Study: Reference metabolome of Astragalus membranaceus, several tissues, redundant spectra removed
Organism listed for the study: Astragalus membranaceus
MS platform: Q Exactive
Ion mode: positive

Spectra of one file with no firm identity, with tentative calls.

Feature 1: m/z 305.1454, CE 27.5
56.050=16 "C3H6N+", 59.050=8 "C3H7O+", 69.071=4 "C5H9+",
72.045=15 "C3H6NO+", 72.082=5 "C4H10N+", 74.024=10 "C2H4NO2+",
74.061=13 "C3H8NO+", 76.051=35, 84.056=8 "C3H6N3+",
84.081=4 "C5H10N+", 86.036=4, 96.056=42 "C4H6N3+",
97.065=16 "C6H9O+", 102.055=19 "C4H8NO2+", 102.067=4 "C3H8N3O+",
110.071=4 "C5H8N3+", 116.082=9 "C4H10N3O+", 118.050=16 "C4H8NO3+",
120.066=9 "C4H10NO3+", 128.082=33 "C5H10N3O+", 135.076=4 "C4H11N2O3+",
144.066=8 "C6H10NO3+", 154.061=13 "C6H8N3O2+", 154.098=8 "C7H12N3O+",
160.072=11 "C5H10N3O3+", 172.072=58 "C6H10N3O3+", 172.108=49 "C7H14N3O2+",
177.098=14 "C5H13N4O3+", 186.087=32 "C7H12N3O3+", 204.098=12 "C7H14N3O4+",
204.135=11 "C8H18N3O3+", 229.130=8 "C9H17N4O3+ loss of C2H4O3", 273.119=23 "C10H17N4O5+ loss of CH4O",
273.156=75, 287.137=35 "C11H19N4O5+ loss of H2O", 305.145=100 "precursor"
Call: C11H21N4O6+; most likely C11H20N4O6 as [M+H]+. No structure assigned.

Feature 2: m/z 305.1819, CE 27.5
56.050=5 "C3H6N+", 57.034=2, 59.050=4 "C3H7O+",
69.071=7 "C5H9+", 72.045=5 "C3H6NO+", 74.024=6 "C2H4NO2+",
74.061=7 "C3H8NO+", 76.051=24, 94.065=2,
96.056=38 "C4H6N3+", 96.081=6 "C6H10N+", 97.065=22 "C6H9O+",
98.072=2, 102.055=12 "C4H8NO2+", 110.072=2,
111.080=2, 116.082=7 "C4H10N3O+", 118.050=8 "C4H8NO3+",
120.066=5 "C4H10NO3+", 128.082=20 "C5H10N3O+", 129.091=2,
135.076=5 "C4H11N2O3+", 136.087=7 "C7H10N3+", 154.098=11 "C7H12N3O+",
160.072=9 "C5H10N3O3+", 172.108=63 "C7H14N3O2+", 177.098=7 "C5H13N4O3+",
204.134=14 "C8H18N3O3+", 228.134=2, 273.125=2,
273.156=79 "C11H21N4O4+ loss of CH4O", 305.182=100 "precursor"
Call: C12H25N4O5+; most likely C12H24N4O5 as [M+H]+. No structure assigned.

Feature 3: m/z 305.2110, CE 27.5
55.055=10 "C4H7+", 67.055=21 "C5H7+", 79.055=30 "C6H7+",
81.034=8 "C5H5O+", 81.071=60 "C6H9+", 83.050=10 "C5H7O+",
91.055=25 "C7H7+", 93.071=35 "C7H9+", 95.049=22 "C6H7O+",
95.086=9 "C7H11+", 105.071=21 "C8H9+", 107.050=25 "C7H7O+",
107.086=31 "C8H11+", 109.065=8 "C7H9O+", 109.101=8 "C8H13+",
117.070=20 "C9H9+", 119.085=7 "C9H11+", 121.065=8 "C8H9O+",
121.101=32 "C9H13+", 125.096=6 "C8H13O+", 131.086=53 "C10H11+",
133.065=31 "C9H9O+", 133.101=18 "C10H13+", 135.080=30 "C9H11O+",
143.085=6, 145.101=9 "C11H13+", 149.096=51 "C10H13O+",
151.112=6 "C10H15O+", 159.080=15 "C11H11O+", 171.117=5 "C13H15+",
177.091=40 "C11H13O2+", 179.824=5, 189.126=5,
255.174=6, 273.184=28 "C18H25O2+ loss of CH4O", 305.212=100 "precursor"
Call: Ion formula probably C19H29O3+.

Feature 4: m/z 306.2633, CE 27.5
55.055=3 "C4H7+", 56.050=3 "C3H6N+", 57.071=2 "C4H9+",
58.066=3 "C3H8N+", 69.071=5 "C5H9+", 70.066=5 "C4H8N+",
71.086=1, 74.061=5 "C3H8NO+", 83.086=2 "C6H11+",
86.061=1, 86.097=1, 88.076=10 "C4H10NO+",
97.101=2 "C7H13+", 102.092=2 "C5H12NO+", 118.086=3 "C5H12NO2+",
122.082=7 "C4H12NO3+", 132.102=5 "C6H14NO2+", 146.118=4 "C7H16NO2+",
156.175=1, 200.201=13 "C12H26NO+", 240.233=1,
244.227=30 "C14H30NO2+ loss of C2H6O2", 258.243=27 "C15H32NO2+ loss of CH4O2", 278.081=17,
288.253=4 "C16H34NO3+ loss of H2O", 306.264=100 "precursor"
Call: Ion formula probably C16H36NO4+.

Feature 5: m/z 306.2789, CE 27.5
55.055=5 "C4H7+", 57.071=1 "C4H9+", 67.055=5 "C5H7+",
69.071=7 "C5H9+", 79.055=1 "C6H7+", 81.071=7 "C6H9+",
82.074=1, 83.086=3 "C6H11+", 85.053=1,
93.071=2 "C7H9+", 95.086=6 "C7H11+", 97.102=2 "C7H13+",
98.060=9 "C5H8NO+", 104.048=1, 107.086=1 "C8H11+",
109.065=1 "C7H9O+", 109.102=1 "C8H13+", 112.076=2 "C6H10NO+",
119.086=1 "C9H11+", 121.101=1 "C9H13+", 123.117=1 "C9H15+",
126.092=1 "C7H12NO+", 137.060=2, 140.107=1 "C8H14NO+",
182.155=1 "C11H20NO+", 196.169=1 "C12H22NO+", 206.154=1 "C13H20NO+",
208.171=1 "C13H22NO+ loss of C7H14", 234.162=1, 274.187=1,
306.279=100 "precursor"
Call: C20H36NO+; most likely C20H35NO as [M+H]+. No structure assigned.
Chance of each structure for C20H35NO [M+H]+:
- 0.49 2-[(8Z,11Z)-heptadeca-8,11-dienyl]-4,5-dihydro-1,3-oxazole, CCCCCC=CCC=CCCCCCCCC1=NCCO1
- 0.51 not listed

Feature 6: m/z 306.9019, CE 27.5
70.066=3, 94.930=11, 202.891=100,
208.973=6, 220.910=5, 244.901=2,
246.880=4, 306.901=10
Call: Likely inorganic or metal-containing ion.

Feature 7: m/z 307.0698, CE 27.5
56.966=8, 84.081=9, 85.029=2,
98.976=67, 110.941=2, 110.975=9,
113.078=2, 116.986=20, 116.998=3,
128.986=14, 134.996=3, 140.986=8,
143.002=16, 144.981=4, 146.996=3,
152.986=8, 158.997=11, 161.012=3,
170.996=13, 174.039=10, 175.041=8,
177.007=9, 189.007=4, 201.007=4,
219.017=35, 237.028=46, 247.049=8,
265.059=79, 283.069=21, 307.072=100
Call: Likely calcium adduct ion: CaC10H19O8+.

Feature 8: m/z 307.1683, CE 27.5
55.019=11 "C3H3O+", 55.055=12 "C4H7+", 57.071=6 "C4H9+",
62.991=9 "CH3OS+", 67.055=8 "C5H7+", 69.034=6 "C4H5O+",
69.071=100 "C5H9+", 74.007=7 "C2H4NS+", 81.071=5 "C6H9+",
83.086=7 "C6H11+", 84.045=14 "C4H6NO+", 85.029=16 "C4H5O2+",
87.027=23 "C4H7S+", 88.022=7 "C3H6NS+", 95.086=5 "C7H11+",
97.029=7 "C5H5O2+", 99.044=8 "C5H7O2+", 103.040=16 "C4H7O3+",
109.102=7 "C8H13+", 111.117=9 "C8H15+", 112.040=16 "C5H6NO2+",
116.017=34 "C4H6NOS+", 127.039=17 "C6H7O3+", 130.050=51 "C5H8NO3+",
143.089=12 "C8H15S+", 144.012=18 "C5H6NO2S+", 145.050=5 "C6H9O4+",
159.083=6, 161.100=35 "C8H17OS+", 162.022=58 "C5H8NO3S+",
177.033=10 "C5H9N2O3S+", 272.131=37 "C13H22NO3S+ loss of H2O + NH3", 289.158=8 "C13H25N2O3S+ loss of H2O",
290.142=50 "C13H24NO4S+ loss of NH3", 292.073=7, 307.167=12 "precursor"
Call: C13H27N2O4S+; most likely C13H26N2O4S as [M+H]+. No structure assigned.
Chance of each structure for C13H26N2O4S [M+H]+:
- 0.12 CCCCCCC(O)CSCC(N)C(=O)NCC(=O)O (in silico)
- 0.88 not listed

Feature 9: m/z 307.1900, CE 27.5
55.055=15 "C4H7+", 57.034=16 "C3H5O+", 67.055=16 "C5H7+",
79.055=9 "C6H7+", 81.071=24 "C6H9+", 83.050=84 "C5H7O+",
83.086=5 "C6H11+", 91.055=14 "C7H7+", 93.070=14 "C7H9+",
95.086=12 "C7H11+", 105.070=9 "C8H9+", 107.049=7 "C7H7O+",
107.086=10 "C8H11+", 109.065=5 "C7H9O+", 109.102=6 "C8H13+",
111.044=100 "C6H7O2+", 117.070=6 "C9H9+", 119.086=11 "C9H11+",
121.065=6 "C8H9O+", 121.101=7 "C9H13+", 131.086=10 "C10H11+",
133.101=8 "C10H13+", 135.117=5 "C10H15+", 145.101=6 "C11H13+",
147.081=8 "C10H11O+", 159.081=8 "C11H11O+", 159.117=5 "C12H15+",
163.112=5 "C11H15O+", 177.128=12 "C12H17O+", 205.158=7 "C14H21O+",
233.154=10 "C15H21O2+ loss of C3H6O2", 261.185=17 "C17H25O2+ loss of CH2O2", 271.169=8 "C18H23O2+ loss of 2 H2O",
275.200=6, 289.180=52 "C18H25O3+ loss of H2O", 307.190=14 "precursor"
Call: A weak lead: FA 18:5;O2, C18H26O4, [M+H]+.

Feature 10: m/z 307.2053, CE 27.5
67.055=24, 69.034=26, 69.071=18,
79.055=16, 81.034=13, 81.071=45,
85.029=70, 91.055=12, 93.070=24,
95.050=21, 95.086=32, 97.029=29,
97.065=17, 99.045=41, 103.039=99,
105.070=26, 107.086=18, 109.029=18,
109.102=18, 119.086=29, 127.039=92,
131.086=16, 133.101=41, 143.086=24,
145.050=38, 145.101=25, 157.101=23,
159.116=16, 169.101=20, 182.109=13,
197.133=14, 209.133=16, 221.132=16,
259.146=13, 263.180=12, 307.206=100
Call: Small ions: 169.101 C13H13+, 157.101 C12H13+, 145.101 C11H13+, 143.086 C11H11+, 133.101 C10H13+, 131.086 C10H11+, 119.086 C9H11+, 109.102 C8H13+, 107.086 C8H11+, 105.070 C8H9+, 103.039 C4H7O3+, 99.045 C5H7O2+, 97.065 C6H9O+, 97.029 C5H5O2+, 95.086 C7H11+, 95.050 C6H7O+, 93.070 C7H9+, 91.055 C7H7+, 85.029 C4H5O2+, 81.071 C6H9+, 81.034 C5H5O+, 79.055 C6H7+.

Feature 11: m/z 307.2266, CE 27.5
55.019=7 "C3H3O+", 55.055=44 "C4H7+", 57.034=19 "C3H5O+",
67.055=48 "C5H7+", 69.071=18 "C5H9+", 79.055=71 "C6H7+",
81.071=44 "C6H9+", 83.050=18 "C5H7O+", 83.086=19 "C6H11+",
91.055=29 "C7H7+", 93.070=54 "C7H9+", 95.086=28 "C7H11+",
97.102=41 "C7H13+", 105.070=41 "C8H9+", 107.050=21 "C7H7O+",
107.086=70 "C8H11+", 109.101=27 "C8H13+", 117.070=8 "C9H9+",
119.086=32 "C9H11+", 121.102=30 "C9H13+", 125.096=58 "C8H13O+",
131.086=20 "C10H11+", 133.101=40 "C10H13+", 135.081=20 "C9H11O+",
135.117=7 "C10H15+", 137.096=7 "C9H13O+", 145.101=18 "C11H13+",
147.117=21 "C11H15+", 149.096=56 "C10H13O+", 153.091=15 "C9H13O2+",
159.117=15 "C12H15+", 203.128=50, 219.174=33 "C15H23O+ loss of C4H8O2",
257.190=20 "C18H25O+ loss of CH6O2", 275.201=100 "C18H27O2+ loss of CH4O", 307.228=25 "precursor"
Call: A weak lead: FA 18:4;O methyl ester, C19H30O3, [M+H]+.

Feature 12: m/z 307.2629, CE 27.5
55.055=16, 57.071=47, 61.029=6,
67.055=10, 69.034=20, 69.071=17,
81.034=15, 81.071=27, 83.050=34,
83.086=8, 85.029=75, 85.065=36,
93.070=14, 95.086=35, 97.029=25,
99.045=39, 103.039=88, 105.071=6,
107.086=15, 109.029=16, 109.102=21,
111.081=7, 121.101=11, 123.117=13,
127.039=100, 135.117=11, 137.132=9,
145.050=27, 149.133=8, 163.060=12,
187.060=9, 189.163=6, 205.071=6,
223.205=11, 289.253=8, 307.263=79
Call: Small ions: 149.133 C11H17+, 137.132 C10H17+, 135.117 C10H15+, 123.117 C9H15+, 121.101 C9H13+, 111.081 C7H11O+, 109.102 C8H13+, 109.029 C6H5O2+, 107.086 C8H11+, 105.071 C8H9+, 103.039 C4H7O3+, 99.045 C5H7O2+, 97.029 C5H5O2+, 95.086 C7H11+, 93.070 C7H9+, 85.065 C5H9O+, 85.029 C4H5O2+, 83.086 C6H11+, 83.050 C5H7O+, 81.034 C5H5O+.

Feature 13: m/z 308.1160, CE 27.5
55.055=43 "C4H7+", 76.022=26 "C2H6NS+", 83.086=58 "C6H11+",
84.045=4, 84.082=4 "C5H10N+", 85.029=7 "C4H5O2+",
86.097=4 "C5H12N+", 87.008=3, 88.040=4 "C3H6NO2+",
100.022=10 "C4H6NS+", 102.001=10 "C3H4NOS+", 103.039=3,
104.071=3, 110.024=3, 120.012=7 "C3H6NO2S+",
120.081=44 "C8H10N+", 122.027=11 "C3H8NO2S+", 128.034=22 "C5H6NO3+",
128.043=4, 129.103=4, 141.073=4,
144.012=48 "C5H6NO2S+", 146.045=4, 148.007=19 "C4H6NO3S+",
149.060=17 "C9H9O2+", 156.029=9 "C6H6NO4+", 159.084=61 "C8H15OS+",
162.022=87 "C5H8NO3S+", 163.076=5 "C10H11O2+", 174.040=100 "C6H8NO5+",
177.102=20, 190.017=34 "C6H8NO4S+", 205.097=3,
208.027=40 "C6H10NO5S+", 244.101=4, 290.105=11 "C12H20NO5S+ loss of H2O"
Call: Ion formula probably C12H22NO6S+.

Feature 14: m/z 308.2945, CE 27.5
55.055=41 "C4H7+", 57.071=38 "C4H9+", 67.055=51 "C5H7+",
69.071=76 "C5H9+", 71.086=15 "C5H11+", 79.055=24 "C6H7+",
81.071=86 "C6H9+", 83.086=60 "C6H11+", 91.055=13 "C7H7+",
93.070=27 "C7H9+", 95.086=87 "C7H11+", 97.065=13 "C6H9O+",
97.102=41 "C7H13+", 100.076=13 "C5H10NO+", 107.086=19 "C8H11+",
109.102=59 "C8H13+", 111.081=6 "C7H11O+", 111.117=11 "C8H15+",
114.092=17 "C6H12NO+", 119.086=18 "C9H11+", 121.101=24 "C9H13+",
123.117=27 "C9H15+", 125.060=19, 125.096=6 "C8H13O+",
133.101=19 "C10H13+", 135.117=20 "C10H15+", 137.133=6 "C10H17+",
142.086=22, 147.117=17 "C11H15+", 161.133=12 "C12H17+",
245.189=38, 273.258=41 "C20H33+ loss of H2O + NH3", 290.183=16,
291.196=23, 291.268=74 "C20H35O+ loss of NH3", 308.295=100 "precursor"
Call: C20H38NO+; most likely C20H37NO as [M+H]+. No structure assigned.

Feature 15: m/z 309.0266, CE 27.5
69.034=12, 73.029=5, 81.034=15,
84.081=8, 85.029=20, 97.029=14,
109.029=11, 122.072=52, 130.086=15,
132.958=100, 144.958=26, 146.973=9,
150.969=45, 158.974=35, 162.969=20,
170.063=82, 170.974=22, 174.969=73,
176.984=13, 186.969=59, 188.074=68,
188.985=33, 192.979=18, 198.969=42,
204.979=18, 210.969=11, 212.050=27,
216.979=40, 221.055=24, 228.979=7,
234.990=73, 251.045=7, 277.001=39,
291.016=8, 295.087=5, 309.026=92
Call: Neutral losses: CH4O to 277.001, C5H8O4 to 176.984, C6H10O4 to 162.969. Small ions: 109.029 C6H5O2+, 97.029 C5H5O2+, 85.029 C4H5O2+, 84.081 C5H10N+.

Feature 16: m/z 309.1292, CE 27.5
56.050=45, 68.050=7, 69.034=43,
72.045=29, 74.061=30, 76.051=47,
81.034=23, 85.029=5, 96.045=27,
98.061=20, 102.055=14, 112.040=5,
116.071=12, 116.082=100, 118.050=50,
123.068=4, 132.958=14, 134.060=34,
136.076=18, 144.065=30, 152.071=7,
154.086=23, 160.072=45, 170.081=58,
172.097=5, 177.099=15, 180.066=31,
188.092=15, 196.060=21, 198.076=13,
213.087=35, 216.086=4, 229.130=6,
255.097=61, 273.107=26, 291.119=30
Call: Neutral losses: H2O to 291.119, 3 H2O to 255.097. Small ions: 172.097 C8H14NO3+, 170.081 C8H12NO3+, 144.065 C6H10NO3+, 118.050 C4H8NO3+, 116.082 C4H10N3O+, 116.071 C5H10NO2+, 102.055 C4H8NO2+, 98.061 C5H8NO+, 96.045 C5H6NO+.
